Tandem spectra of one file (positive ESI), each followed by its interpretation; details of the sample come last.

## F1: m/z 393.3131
69.0701: 7 <C5H9+>
81.0697: 2 <C6H9+>
83.0854: 2 <C6H11+>
95.0856: 2 <C7H11+>
97.0658: 3
109.1017: 3 <C8H13+>
125.1330: 2 <C9H17+>
155.0859: 2 <C12H11+>
157.1019: 4 <C12H13+>
159.0816: 2
169.1011: 3 <C13H13+>
170.1105: 3
171.1164: 2 <C13H15+>
181.1017: 3 <C14H13+>
183.1178: 4 <C14H15+>
197.1335: 3 <C15H17+>
199.1119: 3 <C14H15O+>
209.1335: 7 <C16H17+>
211.1475: 2 <C16H19+>
224.1565: 4 <C17H20+•>
225.1614: 2
235.1483: 3 <C18H19+>
253.1596: 12 <C18H21O+>
254.1636: 3
267.1744: 4 <C19H23O+>
268.1825: 28 <C19H24O+•>
269.1870: 8
393.3157: 100 <C28H41O+ (precursor)>
-> Ion C28H41O+, likely [M+H]+ of C28H40O; structure open. Estimated probability 0.74. RT = 1948 s.
Chance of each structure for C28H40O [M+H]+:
  Ergosta-4,6,8(14),22-tetraen-3-one, CC(C)C(C)C=CC(C)C1CCC2=C3C=CC4=CC(=O)CCC4(C)C3CCC21C 0.24
  something else 0.76

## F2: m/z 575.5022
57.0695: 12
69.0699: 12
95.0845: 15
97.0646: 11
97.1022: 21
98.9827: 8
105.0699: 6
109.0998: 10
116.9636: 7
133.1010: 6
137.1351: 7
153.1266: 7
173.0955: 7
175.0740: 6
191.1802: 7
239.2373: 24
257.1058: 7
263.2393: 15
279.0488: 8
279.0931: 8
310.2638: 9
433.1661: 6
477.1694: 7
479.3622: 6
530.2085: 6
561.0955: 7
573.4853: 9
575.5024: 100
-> Ion formula probably C37H67O4+. RT = 1949 s

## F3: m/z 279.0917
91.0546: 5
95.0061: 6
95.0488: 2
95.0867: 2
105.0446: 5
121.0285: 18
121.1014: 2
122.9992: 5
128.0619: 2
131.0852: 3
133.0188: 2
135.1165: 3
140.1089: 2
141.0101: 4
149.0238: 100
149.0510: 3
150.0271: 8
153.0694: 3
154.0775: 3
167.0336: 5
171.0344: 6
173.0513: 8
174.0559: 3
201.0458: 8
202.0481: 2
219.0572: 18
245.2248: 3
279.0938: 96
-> Composition C18H16OP+; not identified further. A better scan would help confirm this. Much of the strong signal is not assigned to this ion. RT = 1950 s

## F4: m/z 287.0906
85.0275: 6 <C4H5O2+>
91.0556: 10
107.0861: 10 <C8H11+>
113.0590: 23 <C6H9O2+>
115.0547: 46 <C9H7+>
116.0586: 7
135.0445: 30 <C8H7O2+>
138.0913: 14
139.0562: 8
143.0491: 14 <C10H7O+>
145.1020: 7
150.0887: 7
159.0444: 9 <C10H7O2+>
162.0574: 6
171.0461: 8
182.1570: 7
186.0697: 6
188.0443: 8
191.1781: 7
201.0546: 55 <C12H9O3+>
202.0585: 13
203.1809: 6
226.0626: 19 <C14H10O3+•>
233.1911: 8
242.0803: 6
243.0647: 53 <C14H11O4+>
244.0732: 13 <C14H12O4+•>
287.0906: 100 <C16H15O5+ (precursor)>
-> Ion formula probably C16H15O5+. Estimated probability 0.88. RT = 1958 s

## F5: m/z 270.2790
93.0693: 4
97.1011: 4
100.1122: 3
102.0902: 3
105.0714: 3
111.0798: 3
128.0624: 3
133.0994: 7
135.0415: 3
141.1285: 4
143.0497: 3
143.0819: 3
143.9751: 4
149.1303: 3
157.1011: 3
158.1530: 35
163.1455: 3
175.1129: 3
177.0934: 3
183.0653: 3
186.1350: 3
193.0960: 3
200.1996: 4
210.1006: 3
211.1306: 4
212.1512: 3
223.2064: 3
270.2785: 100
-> Fragments with one fitting formula: 100.1122 C6H14N+, 97.1011 C7H13+. RT = 1959 s

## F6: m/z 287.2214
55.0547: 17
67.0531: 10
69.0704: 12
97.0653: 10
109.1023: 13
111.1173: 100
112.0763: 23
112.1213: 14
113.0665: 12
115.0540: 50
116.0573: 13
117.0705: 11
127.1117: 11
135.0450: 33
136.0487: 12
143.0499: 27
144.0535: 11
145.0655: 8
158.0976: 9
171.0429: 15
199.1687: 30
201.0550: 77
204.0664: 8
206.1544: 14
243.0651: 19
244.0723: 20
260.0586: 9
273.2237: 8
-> Fragments with one fitting formula: 127.1117 C8H15O+, 111.1173 C8H15+, 97.0653 C6H9O+, 69.0704 C5H9+, 55.0547 C4H7+. RT = 1970 s

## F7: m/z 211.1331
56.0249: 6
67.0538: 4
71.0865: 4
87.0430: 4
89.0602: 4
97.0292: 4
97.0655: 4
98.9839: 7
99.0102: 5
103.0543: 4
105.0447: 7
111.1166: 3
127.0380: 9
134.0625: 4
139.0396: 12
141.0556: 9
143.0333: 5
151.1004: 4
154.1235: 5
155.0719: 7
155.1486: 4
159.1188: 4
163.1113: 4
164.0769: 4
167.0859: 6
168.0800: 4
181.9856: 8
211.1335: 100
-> Losses from the precursor: C4H8 to 155.0719. Fragments with one fitting formula: 139.0396 C7H7O3+, 111.1166 C8H15+, 89.0602 C4H9O2+, 67.0538 C5H7+. Commonly read as 89.0602 (polyethylene glycol unit), though other structures fit. RT = 1973 s

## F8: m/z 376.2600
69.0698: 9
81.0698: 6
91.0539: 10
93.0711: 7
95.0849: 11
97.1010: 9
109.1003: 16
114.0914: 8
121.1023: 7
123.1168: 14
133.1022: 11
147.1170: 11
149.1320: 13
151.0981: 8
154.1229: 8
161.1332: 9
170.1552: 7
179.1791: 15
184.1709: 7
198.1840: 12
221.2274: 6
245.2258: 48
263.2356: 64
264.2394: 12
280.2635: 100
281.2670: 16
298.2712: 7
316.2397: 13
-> Losses from the precursor: C2H4O2 to 316.2397. Fragments with one fitting formula: 154.1229 C9H16NO+, 151.0981 C7H11N4+, 149.1320 C11H17+, 147.1170 C11H15+, 123.1168 C9H15+, 114.0914 C6H12NO+, 97.1010 C7H13+, 95.0849 C7H11+, 91.0539 C7H7+, 81.0698 C6H9+, 69.0698 C5H9+. RT = 1988 s

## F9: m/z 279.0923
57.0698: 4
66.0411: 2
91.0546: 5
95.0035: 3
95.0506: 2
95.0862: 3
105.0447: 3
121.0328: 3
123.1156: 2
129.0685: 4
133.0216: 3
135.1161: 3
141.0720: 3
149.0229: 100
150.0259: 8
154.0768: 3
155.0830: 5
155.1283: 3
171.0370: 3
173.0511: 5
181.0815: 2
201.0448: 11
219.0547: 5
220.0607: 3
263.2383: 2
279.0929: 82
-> Ion formula probably C18H16OP+. Much of the strong signal is not assigned to this ion. RT = 1988 s

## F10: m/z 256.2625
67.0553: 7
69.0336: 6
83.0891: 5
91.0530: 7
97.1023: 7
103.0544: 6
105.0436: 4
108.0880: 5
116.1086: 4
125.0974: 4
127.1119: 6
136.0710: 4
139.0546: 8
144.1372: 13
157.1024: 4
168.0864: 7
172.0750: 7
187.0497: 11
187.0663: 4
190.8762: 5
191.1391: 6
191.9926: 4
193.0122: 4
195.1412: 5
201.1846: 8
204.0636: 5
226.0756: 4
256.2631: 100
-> Ion formula probably C16H34NO+. A better scan would help confirm this. RT = 1990 s

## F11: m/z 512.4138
45.0338: 18 <C2H5O+>
57.0701: 6 <C4H9+>
71.0882: 13
85.1011: 8 <C6H13+>
89.0600: 17 <C4H9O2+>
90.0627: 6
93.0707: 6 <C7H9+>
111.1176: 9 <C8H15+>
117.0918: 8 <C6H13O2+>
127.1470: 6
133.0863: 62 <C6H13O3+>
136.0612: 10
147.1167: 8 <C11H15+>
169.1939: 18
177.1125: 38 <C8H17O4+>
184.0772: 9
221.1415: 6
239.1487: 13 <C10H23O6+>
257.2474: 22 <C16H33O2+>
265.1632: 9
283.1755: 10 <C12H27O7+>
301.2750: 18
327.1992: 43
377.3247: 7
495.3887: 100 <C26H55O8+>
496.3920: 17
497.3931: 6
512.4147: 35 <C26H58NO8+ (precursor)>
-> [M+NH4]+ of C26H54O8; a weak lead is Dodecylheptaglycol, CCCCCCCCCCCCOCCOCCOCCOCCOCCOCCOCCO or something close to it. Class: Organooxygen compounds. Estimated probability 0.65. RT = 1998 s.
Chance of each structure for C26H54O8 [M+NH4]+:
  Dodecylheptaglycol, CCCCCCCCCCCCOCCOCCOCCOCCOCCOCCOCCO 0.65
  something else 0.35

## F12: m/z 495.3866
45.0337: 18 <C2H5O+>
57.0698: 8 <C4H9+>
71.0868: 10
89.0592: 26 <C4H9O2+>
97.1027: 16
102.1292: 9
119.0875: 7
133.0865: 100 <C6H13O3+>
135.1037: 7
137.1339: 11
169.1975: 12
177.1111: 65
178.1160: 10
183.1740: 16 <C12H23O+>
193.1572: 7
198.1138: 8
226.2152: 14
239.1486: 8 <C10H23O6+>
257.2482: 39 <C16H33O2+>
267.2660: 8
269.2510: 7
283.1721: 8
301.2743: 24 <C18H37O3+>
327.2018: 37 <C14H31O8+>
394.3159: 12
407.1147: 8
493.2389: 12
495.3929: 12 <C26H55O8+ (precursor)>
-> Ion C26H55O8+, likely [M+H]+ of C26H54O8; structure open. Class: Organooxygen compounds. Estimated probability 0.74. RT = 1998 s.
Chance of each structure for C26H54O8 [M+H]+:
  Dodecylheptaglycol, CCCCCCCCCCCCOCCOCCOCCOCCOCCOCCOCCO 0.38
  something else 0.62

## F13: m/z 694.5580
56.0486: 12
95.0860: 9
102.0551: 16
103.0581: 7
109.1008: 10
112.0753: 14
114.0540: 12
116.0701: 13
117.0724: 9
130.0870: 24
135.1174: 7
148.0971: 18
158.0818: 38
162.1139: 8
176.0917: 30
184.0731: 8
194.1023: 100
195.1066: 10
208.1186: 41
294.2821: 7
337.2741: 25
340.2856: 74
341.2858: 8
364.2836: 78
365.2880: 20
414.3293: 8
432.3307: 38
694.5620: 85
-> Formula candidates: C41H76NO7+ (score 0.56, explains 78%). If right, neutral C41H75NO7, [M+H]+. If C41H76NO7+: fragments: 432.3307 C23H46NO6+, 364.2836 C22H38NO3+, 340.2856 C20H38NO3+, 337.2741 C21H37O3+, 208.1186 C8H18NO5+, 194.1023 C7H16NO5+, 176.0917 C7H14NO4+, 158.0818 C7H12NO3+, 148.0971 C6H14NO3+, 135.1174 C10H15+, 130.0870 C6H12NO2+, 116.0701 C5H10NO2+, 114.0540 C5H8NO2+, 112.0753 C6H10NO+, 109.1008 C8H13+, 102.0551 C4H8NO2+, 95.0860 C7H11+, 56.0486 C3H6N+. RT = 1998 s

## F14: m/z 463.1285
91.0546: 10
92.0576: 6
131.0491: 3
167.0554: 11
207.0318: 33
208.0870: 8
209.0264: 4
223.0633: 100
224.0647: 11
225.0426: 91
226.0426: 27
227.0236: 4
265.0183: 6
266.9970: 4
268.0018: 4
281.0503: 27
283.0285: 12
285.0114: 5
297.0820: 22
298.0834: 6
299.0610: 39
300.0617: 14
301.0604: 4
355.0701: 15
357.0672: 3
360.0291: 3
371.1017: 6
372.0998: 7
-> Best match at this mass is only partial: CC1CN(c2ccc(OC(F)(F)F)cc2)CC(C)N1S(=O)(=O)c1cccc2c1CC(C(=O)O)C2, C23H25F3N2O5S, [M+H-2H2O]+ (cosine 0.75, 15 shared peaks). Fragments with one fitting formula: 91.0546 C7H7+. RT = 2000 s

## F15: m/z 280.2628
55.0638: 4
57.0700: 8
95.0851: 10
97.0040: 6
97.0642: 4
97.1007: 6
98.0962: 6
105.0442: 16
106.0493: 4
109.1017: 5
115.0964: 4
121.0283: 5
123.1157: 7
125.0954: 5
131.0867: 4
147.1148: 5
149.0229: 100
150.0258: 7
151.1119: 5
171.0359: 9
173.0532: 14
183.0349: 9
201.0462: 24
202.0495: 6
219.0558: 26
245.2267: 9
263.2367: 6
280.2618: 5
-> Fragments with one fitting formula: 98.0962 C6H12N+, 97.1007 C7H13+, 95.0851 C7H11+, 57.0700 C4H9+. RT = 2009 s

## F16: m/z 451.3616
45.0332: 58 <C2H5O+>
57.0700: 32 <C4H9+>
60.0805: 11
72.0895: 9
85.1024: 10
89.0599: 100
90.0637: 12
99.1165: 11 <C7H15+>
107.0692: 15
111.1181: 10
127.1484: 11 <C9H19+>
133.0849: 65
134.0898: 29
167.1815: 13
169.1956: 10 <C12H25+>
173.1531: 9 <C10H21O2+>
177.1123: 10
178.1146: 12
195.1221: 12 <C8H19O5+>
199.1680: 9
208.1745: 10
213.2222: 12 <C14H29O+>
221.1379: 11
225.1774: 9
257.2485: 29 <C16H33O2+>
268.1800: 9
283.1733: 29
451.3636: 16 <C24H51O7+ (precursor)>
-> Ion C24H51O7+, likely [M+H]+ of C24H50O7; structure open. Estimated probability 0.74. RT = 2011 s.
Chance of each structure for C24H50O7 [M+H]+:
  Hexaethylene glycol monododecyl ether, CCCCCCCCCCCCOCCOCCOCCOCCOCCOCCO 0.37
  CCCCCCCCOCCOCCOCCOCCOCCOCCCCCCO 0.11
  CCCCCCCCCCCCC(O)COCCOCCOCCOCCOCCO 0.04
  CCCCCCOCCOCCOCCOCCOCCOCCOCCCCCC 0.04
  CCCCCCCC(CCCC)OCCOCCOCCOCCOCCOCCO 0.03
  something else 0.41

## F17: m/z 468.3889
45.0335: 27 <C2H5O+>
45.0419: 10
67.0531: 8
89.0600: 26
97.0649: 8 <C6H9O+>
111.1170: 10 <C8H15+>
117.0908: 9 <C6H13O2+>
127.1118: 10 <C8H15O+>
128.1517: 8
131.0720: 8
133.0864: 50
164.0449: 8
169.1969: 11
177.1110: 58
207.1356: 9
221.1354: 8
232.2112: 8
239.1510: 9
242.2486: 9 <C15H32NO+>
257.2467: 40 <C16H33O2+>
278.2122: 10
283.1751: 55 <C12H27O7+>
345.2975: 8
363.3102: 9 <C20H43O5+>
408.3698: 9
451.3616: 100 <C24H51O7+>
452.3648: 15
468.3885: 14 <C24H54NO7+ (precursor)>
-> Ion C24H54NO7+, likely [M+NH4]+ of C24H50O7; structure open. Estimated probability 0.70. RT = 2011 s.
Chance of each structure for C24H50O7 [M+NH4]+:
  Hexaethylene glycol monododecyl ether, CCCCCCCCCCCCOCCOCCOCCOCCOCCOCCO 0.49
  something else 0.51

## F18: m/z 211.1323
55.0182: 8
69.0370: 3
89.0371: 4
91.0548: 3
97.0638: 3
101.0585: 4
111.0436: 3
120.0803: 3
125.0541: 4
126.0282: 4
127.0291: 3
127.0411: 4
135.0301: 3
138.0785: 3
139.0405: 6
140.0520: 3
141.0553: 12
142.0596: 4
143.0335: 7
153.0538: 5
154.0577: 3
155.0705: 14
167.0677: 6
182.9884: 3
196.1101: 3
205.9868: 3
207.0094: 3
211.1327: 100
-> Losses from the precursor: C4H8 to 155.0705. Fragments with one fitting formula: 155.0705 C8H11O3+, 91.0548 C7H7+, 55.0182 C3H3O+. Commonly read as 91.0548 (benzyl or tropylium), though other structures fit. RT = 2018 s

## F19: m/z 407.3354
45.0327: 36 <C2H5O+>
59.0490: 11 <C3H7O+>
69.0695: 17 <C5H9+>
71.0854: 30 <C5H11+>
71.0955: 10
74.0968: 9
89.0594: 52
90.0609: 9
99.1164: 11 <C7H15+>
102.1288: 15
107.0707: 17 <C4H11O3+>
113.1320: 9 <C8H17+>
117.0910: 17 <C6H13O2+>
123.1171: 10 <C9H15+>
127.1475: 17 <C9H19+>
133.0856: 100
134.0866: 10
149.0234: 39
169.1943: 10 <C12H25+>
175.1463: 10
177.1127: 27
195.1221: 24 <C8H19O5+>
213.2233: 9
239.1473: 64
257.0448: 9
282.1940: 17
294.1008: 9
407.3323: 12 <C22H47O6+ (precursor)>
-> Likely Laureth-5, CCCCCCCCCCCCOCCOCCOCCOCCOCCO or a close isomer (C22H46O6, [M+H]+). Class: Organooxygen compounds. Estimated probability 0.81. RT = 2026 s.
Chance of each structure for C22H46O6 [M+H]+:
  Laureth-5, CCCCCCCCCCCCOCCOCCOCCOCCOCCO 0.50
  CCCCCCCCC(C)CCOCCOCCOCCOCCOCCO 0.07
  something else 0.43

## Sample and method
Source: Stereospermum acuminatissimum
Study design: Dereplication of iridoid-type compounds in an extract of Stereospermum acuminatissimum using GNPS molecular networking.
Title: extraction of irridoids from stereospermum genus.
Keywords: iridoids
Accession: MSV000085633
